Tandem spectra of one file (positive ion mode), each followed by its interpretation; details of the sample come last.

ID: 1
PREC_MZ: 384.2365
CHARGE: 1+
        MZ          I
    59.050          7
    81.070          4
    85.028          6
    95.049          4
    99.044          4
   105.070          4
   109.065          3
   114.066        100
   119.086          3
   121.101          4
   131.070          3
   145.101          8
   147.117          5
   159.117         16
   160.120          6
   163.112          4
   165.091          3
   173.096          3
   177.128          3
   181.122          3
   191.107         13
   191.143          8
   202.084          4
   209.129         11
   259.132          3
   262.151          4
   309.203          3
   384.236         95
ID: Best ion formula, uncertain: C18H35NNaO6+. This ion alone may not settle the call. tR 3.4 min.

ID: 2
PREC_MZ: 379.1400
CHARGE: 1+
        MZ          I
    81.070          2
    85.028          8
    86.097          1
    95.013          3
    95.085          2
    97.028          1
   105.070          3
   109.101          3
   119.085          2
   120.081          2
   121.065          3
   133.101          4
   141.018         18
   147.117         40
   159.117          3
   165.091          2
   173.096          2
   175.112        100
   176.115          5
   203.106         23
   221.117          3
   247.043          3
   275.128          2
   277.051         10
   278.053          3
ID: Small ions: 147.117 C11H15+, 85.028 C4H5O2+. Formula candidates: C20H19N4O4+, score 0.41. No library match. tR 3.7 min.

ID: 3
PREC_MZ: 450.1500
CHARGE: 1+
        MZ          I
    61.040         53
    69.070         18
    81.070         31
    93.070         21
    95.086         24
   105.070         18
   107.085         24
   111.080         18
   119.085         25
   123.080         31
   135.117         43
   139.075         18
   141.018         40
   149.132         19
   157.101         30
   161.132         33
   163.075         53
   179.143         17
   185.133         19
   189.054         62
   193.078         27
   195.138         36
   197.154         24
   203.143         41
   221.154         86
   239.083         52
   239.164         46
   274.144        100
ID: Small ions: 161.132 C12H17+, 157.101 C12H13+, 149.132 C11H17+, 135.117 C10H15+, 119.085 C9H11+, 111.080 C7H11O+, 107.085 C8H11+, 105.070 C8H9+, 95.086 C7H11+, 93.070 C7H9+, 81.070 C6H9+, 69.070 C5H9+. No confident formula. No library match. tR 3.5 min.

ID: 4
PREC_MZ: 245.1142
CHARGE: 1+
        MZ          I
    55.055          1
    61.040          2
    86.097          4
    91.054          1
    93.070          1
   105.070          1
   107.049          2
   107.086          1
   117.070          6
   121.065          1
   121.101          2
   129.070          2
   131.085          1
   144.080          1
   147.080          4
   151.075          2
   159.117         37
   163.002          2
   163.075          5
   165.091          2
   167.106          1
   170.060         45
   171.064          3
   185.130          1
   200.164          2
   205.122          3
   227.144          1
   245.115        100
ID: Likely formula C13H18O3 ([M+Na]+, ion C13H18NaO3+). This ion alone may not settle the call. tR 3.7 min.
Peaks: 117.070 C9H9+ (C4H9NaO3 lost); 147.080 C10H11O+ (C3H7NaO2 lost); 159.117 C12H15+ (CH3NaO3 lost); 163.075 C10H11O2+ (C3H7NaO lost); 205.122 C13H17O2+ (HNaO lost); 245.115 precursor

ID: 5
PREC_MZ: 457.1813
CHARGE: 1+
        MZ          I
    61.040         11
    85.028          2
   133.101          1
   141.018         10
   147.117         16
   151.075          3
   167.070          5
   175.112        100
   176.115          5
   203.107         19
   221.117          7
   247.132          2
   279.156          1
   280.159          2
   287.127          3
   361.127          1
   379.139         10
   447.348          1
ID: Formula candidates: C20H29N2O10+, score 0.57. Top candidate: [M+H]+ of C20H28N2O10. Under C20H29N2O10+: main product ions: 379.139 C19H23O8+, 221.117 C13H17O3+, 203.107 C13H15O2+, 175.112 C12H15O+, 167.070 C9H11O3+, 147.117 C11H15+, 141.018 C6H5O4+. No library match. tR 3.7 min.

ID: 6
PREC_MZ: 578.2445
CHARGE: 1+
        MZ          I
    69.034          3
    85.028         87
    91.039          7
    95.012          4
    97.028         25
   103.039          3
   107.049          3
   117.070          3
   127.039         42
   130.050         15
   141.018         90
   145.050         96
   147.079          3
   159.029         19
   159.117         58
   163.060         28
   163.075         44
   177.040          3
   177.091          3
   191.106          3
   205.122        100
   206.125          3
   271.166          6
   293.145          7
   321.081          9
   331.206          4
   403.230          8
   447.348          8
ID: Formula candidates: C25H40NO14+, score 0.82; C26H44NO9S2+, score 0.15. Top candidate: [M+NH4]+ of C25H36O14. Under C25H40NO14+: main product ions: 403.230 C20H35O8+, 321.081 C12H17O10+, 205.122 C13H17O2+, 163.075 C10H11O2+, 163.060 C6H11O5+, 159.117 C12H15+, 159.029 C6H7O5+, 145.050 C6H9O4+, 141.018 C6H5O4+, 127.039 C6H7O3+, 97.028 C5H5O2+, 91.039 C3H7O3+, 85.028 C4H5O2+. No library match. tR 3.4 min.

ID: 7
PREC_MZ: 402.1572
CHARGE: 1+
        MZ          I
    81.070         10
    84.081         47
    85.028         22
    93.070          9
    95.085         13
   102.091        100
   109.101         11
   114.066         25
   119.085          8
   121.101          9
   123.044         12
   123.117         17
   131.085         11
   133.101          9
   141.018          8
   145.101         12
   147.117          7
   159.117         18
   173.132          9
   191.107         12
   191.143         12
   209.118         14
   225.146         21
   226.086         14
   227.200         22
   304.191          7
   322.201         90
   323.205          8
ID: Losses from the precursor: SO3 to 322.201. Small ions: 173.132 C13H17+, 159.117 C12H15+, 147.117 C11H15+, 145.101 C11H13+, 133.101 C10H13+, 131.085 C10H11+, 123.117 C9H15+, 123.044 C7H7O2+, 121.101 C9H13+, 119.085 C9H11+, 109.101 C8H13+, 102.091 C5H12NO+, 95.085 C7H11+, 93.070 C7H9+, 85.028 C4H5O2+, 84.081 C5H10N+, 81.070 C6H9+. Formula candidates: C18H28NO7S+, score 0.30. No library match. tR 3.5 min.

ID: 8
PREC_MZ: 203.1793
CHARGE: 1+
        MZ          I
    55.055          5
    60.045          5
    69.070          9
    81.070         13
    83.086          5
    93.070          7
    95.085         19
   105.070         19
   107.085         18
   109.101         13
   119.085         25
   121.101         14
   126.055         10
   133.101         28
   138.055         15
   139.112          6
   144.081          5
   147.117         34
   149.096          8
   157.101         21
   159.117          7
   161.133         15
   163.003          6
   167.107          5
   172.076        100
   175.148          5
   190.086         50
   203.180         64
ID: Composition C15H23+; not identified further. tR 3.6 min.
Peaks: 55.055 C4H7+ (C11H16 lost); 69.070 C5H9+ (C10H14 lost); 81.070 C6H9+ (C9H14 lost); 83.086 C6H11+ (C9H12 lost); 93.070 C7H9+ (C8H14 lost); 95.085 C7H11+ (C8H12 lost); 105.070 C8H9+ (C7H14 lost); 107.085 C8H11+ (C7H12 lost); 109.101 C8H13+ (C7H10 lost); 119.085 C9H11+ (C6H12 lost); 121.101 C9H13+ (C6H10 lost); 133.101 C10H13+ (C5H10 lost); 147.117 C11H15+ (C4H8 lost); 159.117 C12H15+ (C3H8 lost); 161.133 C12H17+ (C3H6 lost); 175.148 C13H19+ (C2H4 lost); 203.180 precursor

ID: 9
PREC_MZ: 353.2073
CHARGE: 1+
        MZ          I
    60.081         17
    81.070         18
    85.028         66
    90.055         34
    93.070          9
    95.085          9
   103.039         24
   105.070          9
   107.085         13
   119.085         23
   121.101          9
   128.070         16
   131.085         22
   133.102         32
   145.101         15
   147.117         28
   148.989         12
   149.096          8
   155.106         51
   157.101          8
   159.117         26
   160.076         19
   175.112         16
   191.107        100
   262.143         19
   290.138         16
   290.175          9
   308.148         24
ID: Formula candidates: C18H29N2O5+, score 0.86. Top candidate: [M+H]+ of C18H28N2O5. Under C18H29N2O5+: fragment formulas: 308.148 C16H22NO5+, 290.175 C17H24NO3+, 290.138 C16H20NO4+, 262.143 C15H20NO3+, 191.107 C12H15O2+, 175.112 C12H15O+, 160.076 C10H10NO+, 159.117 C12H15+, 157.101 C12H13+, 155.106 C9H15O2+, 149.096 C10H13O+, 147.117 C11H15+, 145.101 C11H13+, 133.102 C10H13+, 131.085 C10H11+, 128.070 C6H10NO2+, 121.101 C9H13+, 119.085 C9H11+, 107.085 C8H11+, 105.070 C8H9+, 103.039 C4H7O3+, 95.085 C7H11+, 93.070 C7H9+, 90.055 C3H8NO2+, 85.028 C4H5O2+, 81.070 C6H9+, 60.081 C3H10N+. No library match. tR 3.5 min.

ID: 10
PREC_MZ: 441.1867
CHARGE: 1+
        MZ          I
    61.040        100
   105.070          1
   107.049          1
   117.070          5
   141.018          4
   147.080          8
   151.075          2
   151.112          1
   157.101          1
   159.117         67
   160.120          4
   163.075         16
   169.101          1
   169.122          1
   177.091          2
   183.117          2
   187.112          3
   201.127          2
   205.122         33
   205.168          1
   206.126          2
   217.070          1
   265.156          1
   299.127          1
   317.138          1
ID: Small ions: 159.117 C12H15+, 117.070 C9H9+. Formula candidates: C20H29N2O9+, score 0.42. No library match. tR 3.5 min.

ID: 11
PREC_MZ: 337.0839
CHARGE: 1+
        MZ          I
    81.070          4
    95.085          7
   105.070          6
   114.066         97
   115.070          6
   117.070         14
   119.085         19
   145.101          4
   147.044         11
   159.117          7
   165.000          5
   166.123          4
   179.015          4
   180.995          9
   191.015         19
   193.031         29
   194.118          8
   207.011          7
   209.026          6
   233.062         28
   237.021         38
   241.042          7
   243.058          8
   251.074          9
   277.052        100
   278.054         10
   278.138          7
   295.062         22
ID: Small ions: 159.117 C12H15+, 119.085 C9H11+, 117.070 C9H9+, 114.066 C4H8N3O+, 105.070 C8H9+, 95.085 C7H11+. No confident formula. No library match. tR 3.7 min.

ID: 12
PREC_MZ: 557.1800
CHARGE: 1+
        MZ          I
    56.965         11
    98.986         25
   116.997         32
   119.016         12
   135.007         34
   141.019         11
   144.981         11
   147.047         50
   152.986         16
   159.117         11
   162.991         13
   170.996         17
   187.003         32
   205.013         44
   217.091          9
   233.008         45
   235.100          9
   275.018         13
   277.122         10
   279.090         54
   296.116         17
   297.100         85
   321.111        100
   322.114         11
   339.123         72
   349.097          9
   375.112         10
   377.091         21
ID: Small ions: 159.117 C12H15+, 141.019 C6H5O4+. No confident formula. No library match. tR 3.5 min.

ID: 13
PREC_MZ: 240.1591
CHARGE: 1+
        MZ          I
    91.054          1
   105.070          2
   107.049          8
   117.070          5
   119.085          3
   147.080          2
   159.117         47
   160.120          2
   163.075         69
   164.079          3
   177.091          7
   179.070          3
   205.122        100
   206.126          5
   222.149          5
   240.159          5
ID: [M+NH4]+ of C13H18O3; best candidate, uncertain: 2-Hydroxyibuprofen, CC(C(=O)O)c1ccc(CC(C)(C)O)cc1. Class: Phenylpropanoic acids. tR 3.6 min.
Possible structures for C13H18O3 [M+NH4]+ (probability): 2-Hydroxyibuprofen, CC(C(=O)O)c1ccc(CC(C)(C)O)cc1 (55%); none of these (45%)
Peaks: 107.049 C7H7O+ (C6H15NO2 lost); 117.070 C9H9+ (C4H13NO3 lost); 159.117 C12H15+ (CH7NO3 lost); 163.075 C10H11O2+ (C3H11NO lost); 177.091 C11H13O2+ (C2H9NO lost); 205.122 C13H17O2+ (H2O + NH3 lost); 222.149 C13H20NO2+ (H2O lost); 240.159 precursor

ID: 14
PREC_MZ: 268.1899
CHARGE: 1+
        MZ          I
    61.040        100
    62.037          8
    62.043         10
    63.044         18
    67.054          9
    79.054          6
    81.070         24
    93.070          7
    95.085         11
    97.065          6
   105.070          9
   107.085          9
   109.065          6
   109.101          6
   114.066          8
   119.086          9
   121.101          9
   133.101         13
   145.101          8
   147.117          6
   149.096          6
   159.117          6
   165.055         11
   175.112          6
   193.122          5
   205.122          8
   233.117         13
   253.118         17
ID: Likely formula C15H22O3 ([M+NH4]+, ion C15H26NO3+). Much of the strong signal is not assigned to this ion. tR 3.7 min.

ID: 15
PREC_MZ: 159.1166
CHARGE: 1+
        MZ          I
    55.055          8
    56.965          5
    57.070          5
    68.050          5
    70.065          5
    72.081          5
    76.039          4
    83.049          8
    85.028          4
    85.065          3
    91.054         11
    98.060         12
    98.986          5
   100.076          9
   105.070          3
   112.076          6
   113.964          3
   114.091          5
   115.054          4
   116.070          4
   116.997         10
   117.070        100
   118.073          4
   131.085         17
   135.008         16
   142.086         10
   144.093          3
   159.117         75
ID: Best ion formula, uncertain: C12H15+. This scan alone may not settle the call. tR 3.5 min.
Peaks: 55.055 C4H7+ (C8H8 lost); 57.070 C4H9+ (C8H6 lost); 91.054 C7H7+ (C5H8 lost); 117.070 C9H9+ (C3H6 lost); 131.085 C10H11+ (C2H4 lost); 159.117 precursor

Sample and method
Sample origin: Homo sapiens
Instrument: Q Exactive
Preparation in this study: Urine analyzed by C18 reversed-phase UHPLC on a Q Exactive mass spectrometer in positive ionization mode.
Material: urine
Method: C18 RP-UHPLC positive mode, Q Exactive
Clinical group: healthy
Title: SEED Grants - - Urine
Keywords: GNPS, Urine, SEED Grants, Metabolomics
